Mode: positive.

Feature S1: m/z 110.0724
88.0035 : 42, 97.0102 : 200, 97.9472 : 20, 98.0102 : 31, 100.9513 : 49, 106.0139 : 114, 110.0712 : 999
Tentative composition C5H8N3+. This scan alone may not settle the call. It comes off at 541 s.

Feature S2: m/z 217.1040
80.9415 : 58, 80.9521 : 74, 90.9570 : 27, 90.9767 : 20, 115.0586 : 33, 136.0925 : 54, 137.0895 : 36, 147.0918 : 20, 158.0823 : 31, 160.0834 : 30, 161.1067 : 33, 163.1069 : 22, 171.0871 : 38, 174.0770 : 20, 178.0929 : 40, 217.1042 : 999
Reads as inorganic or metal-containing ion. This scan alone may not settle the call. It comes off at 545 s.

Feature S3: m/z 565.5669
281.2937 : 117 [C18H37N2+], 282.2792 : 866 [C18H36NO+], 283.2822 : 210, 284.2811 : 33, 299.3055 : 156 [C18H39N2O+], 300.3070 : 44, 309.3278 : 114 [C20H41N2+], 310.2234 : 23, 310.3105 : 999 [C20H40NO+], 311.3149 : 172, 312.3119 : 30, 327.3365 : 188 [C20H43N2O+], 328.3369 : 32, 563.3701 : 30, 565.5688 : 746 [C36H73N2O2+ (precursor)]
[M+H]+ of C36H72N2O2; probably N-[2-(hexadecanoylamino)ethyl]octadecanamide, CCCCCCCCCCCCCCCCCC(=O)NCCNC(=O)CCCCCCCCCCCCCCC or a near isomer. It comes off at 533 s.
Candidates for C36H72N2O2 [M+H]+, with the chance of each: N-[2-(hexadecanoylamino)ethyl]octadecanamide, CCCCCCCCCCCCCCCCCC(=O)NCCNC(=O)CCCCCCCCCCCCCCC, p=0.72 | something else, p=0.28

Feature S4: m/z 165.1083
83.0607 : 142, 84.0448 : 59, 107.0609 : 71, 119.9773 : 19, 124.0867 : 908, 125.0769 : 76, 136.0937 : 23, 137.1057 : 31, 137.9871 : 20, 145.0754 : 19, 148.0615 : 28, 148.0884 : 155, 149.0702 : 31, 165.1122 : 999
Formula: undetermined. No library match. It comes off at 565 s.

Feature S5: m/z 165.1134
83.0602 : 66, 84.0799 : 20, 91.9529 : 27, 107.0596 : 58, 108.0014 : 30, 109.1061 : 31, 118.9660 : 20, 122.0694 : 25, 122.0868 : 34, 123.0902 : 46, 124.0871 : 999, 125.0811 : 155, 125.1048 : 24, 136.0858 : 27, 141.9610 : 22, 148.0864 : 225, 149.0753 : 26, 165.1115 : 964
Neutral losses: NH3 to 148.0864. Ranked ion formulas (unconfirmed): C8H13N4+ (56% of fragment height). Top candidate: [M+H]+ of C8H12N4. Under C8H13N4+: fragment formulas: 148.0864 C8H10N3+, 125.0811 C5H9N4+, 124.0871 C6H10N3+, 107.0596 C6H7N2+, 83.0602 C4H7N2+. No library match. It comes off at 541 s.

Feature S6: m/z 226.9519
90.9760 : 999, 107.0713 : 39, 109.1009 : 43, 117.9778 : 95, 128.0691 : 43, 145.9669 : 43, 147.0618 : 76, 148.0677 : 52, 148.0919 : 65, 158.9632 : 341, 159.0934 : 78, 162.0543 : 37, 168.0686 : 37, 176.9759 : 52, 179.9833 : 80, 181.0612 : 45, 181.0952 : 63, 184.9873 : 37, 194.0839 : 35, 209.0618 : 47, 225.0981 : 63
Reads as inorganic or metal-containing ion. It comes off at 534 s.

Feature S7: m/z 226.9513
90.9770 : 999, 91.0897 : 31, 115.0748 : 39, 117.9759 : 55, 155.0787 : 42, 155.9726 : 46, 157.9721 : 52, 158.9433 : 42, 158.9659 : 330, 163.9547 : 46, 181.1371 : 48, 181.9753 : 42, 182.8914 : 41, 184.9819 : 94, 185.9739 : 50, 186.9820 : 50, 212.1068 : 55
Reads as inorganic or metal-containing ion. It comes off at 537 s.

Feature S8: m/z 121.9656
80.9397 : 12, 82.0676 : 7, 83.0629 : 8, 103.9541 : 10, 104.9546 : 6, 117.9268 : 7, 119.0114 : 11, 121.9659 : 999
Reads as inorganic or metal-containing ion. This scan alone may not settle the call. It comes off at 535 s.

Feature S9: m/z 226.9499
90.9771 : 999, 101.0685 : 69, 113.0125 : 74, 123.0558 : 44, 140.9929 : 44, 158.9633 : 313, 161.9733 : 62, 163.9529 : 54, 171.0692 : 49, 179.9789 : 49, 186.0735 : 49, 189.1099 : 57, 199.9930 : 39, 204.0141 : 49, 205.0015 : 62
Probably not a sample metabolite as such: salt cluster ion, C3HO4F3Na3+. This scan alone may not settle the call. It comes off at 542 s.

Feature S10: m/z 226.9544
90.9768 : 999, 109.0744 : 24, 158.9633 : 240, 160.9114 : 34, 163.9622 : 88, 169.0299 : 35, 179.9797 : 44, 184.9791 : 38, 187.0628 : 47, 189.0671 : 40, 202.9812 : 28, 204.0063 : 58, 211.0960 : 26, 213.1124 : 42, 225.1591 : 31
Probably not a sample metabolite as such: salt cluster ion, C3HO4F3Na3+. It comes off at 543 s.

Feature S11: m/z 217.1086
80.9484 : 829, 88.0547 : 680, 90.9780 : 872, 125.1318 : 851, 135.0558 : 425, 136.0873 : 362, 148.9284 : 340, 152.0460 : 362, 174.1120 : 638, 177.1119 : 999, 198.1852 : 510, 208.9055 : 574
Reads as inorganic or metal-containing ion. This scan alone may not settle the call. It comes off at 533 s.

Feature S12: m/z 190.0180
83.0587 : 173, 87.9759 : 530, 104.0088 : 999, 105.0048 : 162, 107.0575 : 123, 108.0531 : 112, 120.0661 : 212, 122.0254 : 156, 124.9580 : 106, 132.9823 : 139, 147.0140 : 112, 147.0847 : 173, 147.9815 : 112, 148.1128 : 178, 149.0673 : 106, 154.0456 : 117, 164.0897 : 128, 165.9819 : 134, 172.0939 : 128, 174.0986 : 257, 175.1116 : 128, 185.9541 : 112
Formula: undetermined. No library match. It comes off at 562 s.

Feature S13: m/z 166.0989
83.0623 : 41, 84.0448 : 31 [C4H6NO+ (loss of C4H6N2)], 84.0597 : 29, 107.0595 : 29, 124.0869 : 742 [C6H10N3+ (loss of C2H2O)], 125.0822 : 111, 126.0863 : 15, 148.0854 : 66, 149.0828 : 42, 150.0660 : 34 [C7H8N3O+ (loss of CH4)], 151.0121 : 21, 166.0985 : 999 [C8H12N3O+ (precursor)]
Tentative composition C8H12N3O+. This scan alone may not settle the call. It comes off at 536 s.

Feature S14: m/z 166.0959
83.0600 : 48 [C4H7N2+ (loss of C4H5NO)], 95.0871 : 13, 121.0779 : 18, 123.0930 : 14, 124.0865 : 600 [C6H10N3+ (loss of C2H2O)], 125.0787 : 82, 125.1105 : 24, 148.0862 : 90 [C8H10N3+ (loss of H2O)], 151.0032 : 12, 166.0976 : 999 [C8H12N3O+ (precursor)]
C8H12N3O+; most likely C8H11N3O as [M+H]+. No structure assigned. It comes off at 544 s.
Candidates for C8H11N3O [M+H]+, with the chance of each: CC(=O)Nc1ccc(C)c(N)n1 (in silico), p=0.08 | CC(=O)Nc1cc(C)cc(N)n1 (in silico), p=0.04 | CC(=O)Nc1nc(N)ccc1C (in silico), p=0.03 | something else, p=0.85

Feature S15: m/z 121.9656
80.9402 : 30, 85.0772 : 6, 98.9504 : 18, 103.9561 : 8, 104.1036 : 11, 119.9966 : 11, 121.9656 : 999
Reads as inorganic or metal-containing ion. It comes off at 536 s.

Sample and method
Acquired on: impact
Study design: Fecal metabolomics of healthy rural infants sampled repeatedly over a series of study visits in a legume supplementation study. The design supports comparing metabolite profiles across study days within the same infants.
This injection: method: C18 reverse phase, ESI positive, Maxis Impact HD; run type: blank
Project: Malawi Legume Study
Keywords: Stool, metabolomics
Repository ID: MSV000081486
